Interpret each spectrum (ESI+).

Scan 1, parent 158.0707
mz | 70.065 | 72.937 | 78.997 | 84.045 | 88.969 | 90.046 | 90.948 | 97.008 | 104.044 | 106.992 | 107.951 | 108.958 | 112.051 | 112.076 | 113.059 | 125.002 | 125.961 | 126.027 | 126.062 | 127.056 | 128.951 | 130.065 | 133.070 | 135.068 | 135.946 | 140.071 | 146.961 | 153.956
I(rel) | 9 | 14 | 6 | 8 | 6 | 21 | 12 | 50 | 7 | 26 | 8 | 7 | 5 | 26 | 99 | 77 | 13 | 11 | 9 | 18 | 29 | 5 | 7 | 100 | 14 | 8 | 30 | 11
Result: By mass alone: 130.065 C9H8N+, 84.045 C4H6NO+. No confident formula. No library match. It comes off at 7.3 min.

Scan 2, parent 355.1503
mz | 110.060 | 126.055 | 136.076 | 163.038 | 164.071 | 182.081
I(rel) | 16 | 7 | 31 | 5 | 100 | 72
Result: Tentative formulas, best first: C16H23N2O7+ (score 0.60, explains 91%). The first would be C16H22N2O7 as [M+H]+. Assuming C16H23N2O7+: main product ions: 182.081 C9H12NO3+, 164.071 C9H10NO2+, 163.038 C9H7O3+, 136.076 C8H10NO+, 126.055 C6H8NO2+, 110.060 C6H8NO+. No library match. It comes off at 5.9 min.

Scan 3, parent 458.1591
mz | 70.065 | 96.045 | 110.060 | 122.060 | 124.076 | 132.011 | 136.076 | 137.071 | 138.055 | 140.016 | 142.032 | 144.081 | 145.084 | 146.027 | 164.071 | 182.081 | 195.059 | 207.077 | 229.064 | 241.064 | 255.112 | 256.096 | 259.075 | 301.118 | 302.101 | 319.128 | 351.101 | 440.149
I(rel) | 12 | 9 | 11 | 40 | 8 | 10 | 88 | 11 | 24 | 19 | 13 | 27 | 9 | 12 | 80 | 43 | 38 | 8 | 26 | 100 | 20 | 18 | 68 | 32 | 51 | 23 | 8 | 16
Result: Likely formula C19H27N3O8S ([M+H]+, ion C19H28N3O8S+). It comes off at 7.4 min.
Fragment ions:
m/z 440.149 C19H26N3O7S+
m/z 351.101 C16H19N2O5S+
m/z 319.128 C16H19N2O5+
m/z 301.118 C16H17N2O4+
m/z 255.112 C15H15N2O2+
m/z 207.077 C10H11N2O3+
m/z 195.059 C9H11N2OS+
m/z 182.081 C9H12NO3+
m/z 164.071 C9H10NO2+
m/z 146.027 C5H8NO2S+
m/z 144.081 C10H10N+
m/z 142.032 C6H8NOS+
m/z 140.016 C6H6NOS+
m/z 138.055 C7H8NO2+
m/z 137.071 C7H9N2O+
m/z 136.076 C8H10NO+
m/z 132.011 C4H6NO2S+
m/z 124.076 C7H10NO+
m/z 122.060 C7H8NO+
m/z 110.060 C6H8NO+
m/z 96.045 C5H6NO+
m/z 70.065 C4H8N+

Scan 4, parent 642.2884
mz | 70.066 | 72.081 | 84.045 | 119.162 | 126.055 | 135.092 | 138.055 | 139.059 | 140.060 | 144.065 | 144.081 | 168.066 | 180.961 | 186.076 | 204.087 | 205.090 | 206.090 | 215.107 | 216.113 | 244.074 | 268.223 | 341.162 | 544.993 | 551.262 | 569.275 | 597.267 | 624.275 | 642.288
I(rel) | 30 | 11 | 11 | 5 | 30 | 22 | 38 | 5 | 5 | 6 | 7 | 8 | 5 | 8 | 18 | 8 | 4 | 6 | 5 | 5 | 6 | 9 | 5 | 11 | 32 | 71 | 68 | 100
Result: Precursor loses CH3NO to 597.267. By mass alone: 144.081 C10H10N+, 144.065 C6H10NO3+, 138.055 C7H8NO2+, 135.092 C8H11N2+, 126.055 C6H8NO2+, 84.045 C4H6NO+, 72.081 C4H10N+, 70.066 C4H8N+. No confident formula. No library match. It comes off at 7.4 min.

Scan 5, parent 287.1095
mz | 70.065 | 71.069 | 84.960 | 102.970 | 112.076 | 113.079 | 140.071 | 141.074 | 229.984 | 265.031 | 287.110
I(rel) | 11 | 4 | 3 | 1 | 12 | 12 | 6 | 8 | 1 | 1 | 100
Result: By mass alone: 112.076 C6H10NO+, 70.065 C4H8N+. No confident formula. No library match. It comes off at 6.4 min.

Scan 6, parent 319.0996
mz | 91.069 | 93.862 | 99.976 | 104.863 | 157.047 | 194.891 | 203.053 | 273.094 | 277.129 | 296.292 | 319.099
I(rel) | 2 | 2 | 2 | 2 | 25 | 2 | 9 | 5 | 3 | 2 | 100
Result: Likely formula C11H20O9 ([M+Na]+, ion C11H20NaO9+). A better scan would help confirm this. It comes off at 5.7 min.
Fragment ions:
m/z 319.099 C11H20NaO9+ precursor
m/z 273.094 C10H18NaO7+
m/z 203.053 C6H12NaO6+
m/z 157.047 C5H10NaO4+

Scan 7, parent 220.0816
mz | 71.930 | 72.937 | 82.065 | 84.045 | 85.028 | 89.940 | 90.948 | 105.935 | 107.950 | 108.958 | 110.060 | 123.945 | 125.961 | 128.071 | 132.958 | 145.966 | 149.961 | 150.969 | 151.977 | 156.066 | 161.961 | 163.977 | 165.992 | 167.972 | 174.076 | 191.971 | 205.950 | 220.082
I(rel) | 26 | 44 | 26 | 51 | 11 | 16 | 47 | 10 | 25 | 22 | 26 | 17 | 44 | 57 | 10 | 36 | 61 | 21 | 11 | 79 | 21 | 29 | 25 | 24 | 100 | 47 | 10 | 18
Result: Ion formula probably C8H14NO6+. This spectrum alone may not be enough to confirm it. Some main peaks are unassigned, so the spectrum may be mixed. It comes off at 5.5 min.

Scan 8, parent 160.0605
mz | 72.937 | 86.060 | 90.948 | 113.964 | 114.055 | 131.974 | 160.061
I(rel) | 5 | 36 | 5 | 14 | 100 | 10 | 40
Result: The ion is C6H10NO4+. A better scan would help confirm this. It comes off at 7.1 min.
Chance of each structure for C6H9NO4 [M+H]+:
5-hydroxy-6-oxopiperidine-2-carboxylic acid, O=C1NC(C(=O)O)CCC1O 16%
2-iminohexanedioic acid, N=C(CCCC(=O)O)C(=O)O 15%
O=C(O)C1CCC(C(=O)O)N1 13%
something else 56%
Fragment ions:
m/z 160.061 C6H10NO4+ precursor
m/z 114.055 C5H8NO2+
m/z 86.060 C4H8NO+

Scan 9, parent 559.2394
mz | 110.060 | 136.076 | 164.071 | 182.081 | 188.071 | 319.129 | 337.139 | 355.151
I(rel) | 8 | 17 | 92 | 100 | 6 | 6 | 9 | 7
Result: By mass alone: 136.076 C8H10NO+, 110.060 C6H8NO+. Tentative formulas, best first: C27H35N4O9+ (score 0.11, explains 100%). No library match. It comes off at 7.6 min.

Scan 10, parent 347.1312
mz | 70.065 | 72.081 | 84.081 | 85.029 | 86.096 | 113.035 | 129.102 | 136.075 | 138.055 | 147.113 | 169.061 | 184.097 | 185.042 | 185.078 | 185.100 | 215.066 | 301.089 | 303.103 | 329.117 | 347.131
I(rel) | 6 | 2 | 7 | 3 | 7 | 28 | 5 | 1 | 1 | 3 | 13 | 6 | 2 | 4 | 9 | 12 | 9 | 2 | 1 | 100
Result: Precursor loses C2H6O to 301.089, C6H10O5 to 185.078. By mass alone: 169.061 C7H9N2O3+, 147.113 C6H15N2O2+, 138.055 C7H8NO2+, 129.102 C6H13N2O+, 113.035 C4H5N2O2+, 86.096 C5H12N+, 85.029 C4H5O2+, 84.081 C5H10N+, 72.081 C4H10N+, 70.065 C4H8N+. No confident formula. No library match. It comes off at 7.4 min.

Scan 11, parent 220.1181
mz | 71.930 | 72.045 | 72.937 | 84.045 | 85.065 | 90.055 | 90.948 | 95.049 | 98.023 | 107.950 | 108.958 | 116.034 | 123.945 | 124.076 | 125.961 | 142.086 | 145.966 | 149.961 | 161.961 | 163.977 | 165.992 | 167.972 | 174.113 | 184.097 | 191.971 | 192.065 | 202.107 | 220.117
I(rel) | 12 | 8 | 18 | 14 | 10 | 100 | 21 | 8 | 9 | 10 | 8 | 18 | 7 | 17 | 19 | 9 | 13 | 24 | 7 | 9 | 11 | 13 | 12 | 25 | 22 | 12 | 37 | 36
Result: Tentatively pantothenic acid, CC(C)(CO)C(O)C(=O)NCCC(=O)O (C9H17NO5, [M+H]+). It comes off at 6.5 min.
Chance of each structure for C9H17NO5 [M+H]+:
pantothenic acid, CC(C)(CO)C(O)C(=O)NCCC(=O)O 58%
something else 42%
Fragment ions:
m/z 220.117 C9H18NO5+ precursor
m/z 202.107 C9H16NO4+
m/z 184.097 C9H14NO3+
m/z 174.113 C8H16NO3+
m/z 142.086 C7H12NO2+
m/z 124.076 C7H10NO+
m/z 116.034 C4H6NO3+
m/z 98.023 C4H4NO2+
m/z 95.049 C6H7O+
m/z 90.055 C3H8NO2+
m/z 85.065 C5H9O+
m/z 84.045 C4H6NO+
m/z 72.045 C3H6NO+

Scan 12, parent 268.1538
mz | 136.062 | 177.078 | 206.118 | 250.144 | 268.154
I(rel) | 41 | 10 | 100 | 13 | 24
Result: Ion formula probably C14H22NO4+. It comes off at 5.8 min.
Fragment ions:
m/z 268.154 C14H22NO4+ precursor
m/z 250.144 C14H20NO3+
m/z 206.118 C12H16NO2+

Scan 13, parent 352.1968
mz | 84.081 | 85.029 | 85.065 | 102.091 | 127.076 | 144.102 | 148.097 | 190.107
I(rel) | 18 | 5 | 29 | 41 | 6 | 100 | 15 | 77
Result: Ion formula probably C15H30NO8+. It comes off at 6.7 min.
Fragment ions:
m/z 190.107 C8H16NO4+
m/z 148.097 C6H14NO3+
m/z 144.102 C7H14NO2+
m/z 127.076 C7H11O2+
m/z 102.091 C5H12NO+
m/z 85.065 C5H9O+
m/z 85.029 C4H5O2+
m/z 84.081 C5H10N+

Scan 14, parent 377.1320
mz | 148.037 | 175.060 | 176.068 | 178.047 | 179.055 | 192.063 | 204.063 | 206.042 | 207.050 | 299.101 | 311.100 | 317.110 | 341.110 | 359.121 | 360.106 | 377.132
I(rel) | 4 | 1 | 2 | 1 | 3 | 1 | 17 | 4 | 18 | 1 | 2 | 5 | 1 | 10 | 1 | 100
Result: Ion formula probably C16H22N2NaO7+. Another ion of the same compound would help confirm this. It comes off at 7.5 min.
Fragment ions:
m/z 377.132 C16H22N2NaO7+ precursor
m/z 360.106 C16H19NNaO7+
m/z 359.121 C16H20N2NaO6+
m/z 317.110 C14H18N2NaO5+
m/z 299.101 C14H16N2NaO4+
m/z 207.050 C7H11O7+
m/z 206.042 C8H9NNaO4+
m/z 204.063 C9H11NNaO3+
m/z 192.063 C8H11NNaO3+
m/z 179.055 C6H11O6+
m/z 178.047 C7H9NNaO3+
m/z 176.068 C8H11NNaO2+
m/z 175.060 C7H11O5+
m/z 148.037 C6H7NNaO2+

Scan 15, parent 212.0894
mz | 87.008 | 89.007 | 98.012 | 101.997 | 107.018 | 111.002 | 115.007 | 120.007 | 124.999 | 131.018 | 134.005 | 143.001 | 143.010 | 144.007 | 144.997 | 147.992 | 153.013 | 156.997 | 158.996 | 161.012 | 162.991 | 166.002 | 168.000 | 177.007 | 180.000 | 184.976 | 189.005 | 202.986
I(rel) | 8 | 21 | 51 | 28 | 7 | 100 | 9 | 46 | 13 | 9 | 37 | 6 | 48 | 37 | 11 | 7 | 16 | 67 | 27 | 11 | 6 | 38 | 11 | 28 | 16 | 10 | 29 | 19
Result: Ion formula probably C8H15NNaO4+. A better scan would help confirm this. Some main peaks are unassigned, so the spectrum may be mixed. It comes off at 5.4 min.

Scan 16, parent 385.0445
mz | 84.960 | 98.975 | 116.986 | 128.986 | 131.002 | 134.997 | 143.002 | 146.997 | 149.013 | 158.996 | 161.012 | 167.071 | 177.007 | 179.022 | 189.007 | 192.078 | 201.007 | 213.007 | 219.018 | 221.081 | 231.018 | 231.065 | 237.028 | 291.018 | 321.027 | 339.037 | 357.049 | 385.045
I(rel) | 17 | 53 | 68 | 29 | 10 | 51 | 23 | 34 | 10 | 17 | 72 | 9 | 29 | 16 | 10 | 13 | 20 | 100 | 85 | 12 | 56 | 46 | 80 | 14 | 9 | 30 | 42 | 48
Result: Likely metal adduct ion. It comes off at 7.0 min.

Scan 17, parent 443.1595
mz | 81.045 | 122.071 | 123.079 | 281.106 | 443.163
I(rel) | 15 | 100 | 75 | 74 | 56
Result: Precursor loses C6H10O5 to 281.106. By mass alone: 122.071 C6H8N3+, 81.045 C4H5N2+. Tentative formulas, best first: C18H27N4O7S+ (score 0.17, explains 87%). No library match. It comes off at 6.5 min.

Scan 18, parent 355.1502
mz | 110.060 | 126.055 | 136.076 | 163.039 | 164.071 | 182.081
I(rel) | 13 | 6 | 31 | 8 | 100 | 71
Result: Ion formula probably C16H23N2O7+. Another ion of the same compound would help confirm this. It comes off at 7.3 min.
Fragment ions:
m/z 182.081 C9H12NO3+
m/z 164.071 C9H10NO2+
m/z 163.039 C9H7O3+
m/z 136.076 C8H10NO+
m/z 126.055 C6H8NO2+
m/z 110.060 C6H8NO+

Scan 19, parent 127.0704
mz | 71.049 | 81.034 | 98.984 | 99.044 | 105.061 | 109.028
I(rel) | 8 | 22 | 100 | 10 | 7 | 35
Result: No confident formula. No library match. It comes off at 7.2 min.

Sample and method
Organism or sample type: Solanum lycopersicum
Mass spectrometer: Q Exactive
Study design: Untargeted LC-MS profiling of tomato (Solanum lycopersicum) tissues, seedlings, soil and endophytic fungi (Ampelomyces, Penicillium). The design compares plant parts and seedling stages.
Run details: extract: methanol-water (1:1); method: Scherzo column, positive ESI, Q Exactive; time: 3 days post planting; material: Seedling
Title: Tomato Endophyte Positive Mode
